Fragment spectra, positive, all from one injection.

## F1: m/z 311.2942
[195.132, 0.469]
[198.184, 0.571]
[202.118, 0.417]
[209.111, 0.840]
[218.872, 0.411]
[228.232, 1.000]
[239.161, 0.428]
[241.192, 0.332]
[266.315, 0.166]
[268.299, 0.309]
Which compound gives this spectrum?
Tentative composition C20H39O2+. Much of the strong signal is not assigned to this ion. It comes off at 9.7 min.

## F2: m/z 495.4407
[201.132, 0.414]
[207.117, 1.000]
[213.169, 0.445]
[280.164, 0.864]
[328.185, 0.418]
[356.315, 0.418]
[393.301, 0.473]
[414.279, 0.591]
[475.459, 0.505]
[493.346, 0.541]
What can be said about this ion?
Tentative composition C31H59O4+. This ion alone may not settle the call. Much of the strong signal is not assigned to this ion. It comes off at 10.2 min.

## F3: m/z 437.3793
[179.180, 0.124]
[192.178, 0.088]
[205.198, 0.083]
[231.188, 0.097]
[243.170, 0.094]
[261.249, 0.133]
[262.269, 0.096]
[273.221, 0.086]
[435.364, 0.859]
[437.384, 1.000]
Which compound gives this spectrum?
Candidate ion formulas, none certain: C31H49O+ (33% of fragment height). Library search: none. It comes off at 10.4 min.

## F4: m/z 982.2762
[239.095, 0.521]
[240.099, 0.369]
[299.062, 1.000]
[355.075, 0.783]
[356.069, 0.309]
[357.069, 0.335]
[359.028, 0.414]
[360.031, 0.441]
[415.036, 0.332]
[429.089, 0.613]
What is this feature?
Reads as siloxane background ion. Estimated probability 0.95. It comes off at 11.1 min.

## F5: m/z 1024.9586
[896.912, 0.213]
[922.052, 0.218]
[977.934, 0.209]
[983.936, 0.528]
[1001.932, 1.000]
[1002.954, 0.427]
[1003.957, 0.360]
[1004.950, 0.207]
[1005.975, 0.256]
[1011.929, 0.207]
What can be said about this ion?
Precursor loses HF to 1004.950. No formula scored well. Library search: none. It comes off at 12.4 min.

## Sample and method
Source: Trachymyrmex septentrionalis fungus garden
Mass spectrometer: maXis
Method: C18 reversed phase, ESI, maXis Q-TOF
Material: fungus garden
Extract: dichloromethane/methanol
Project: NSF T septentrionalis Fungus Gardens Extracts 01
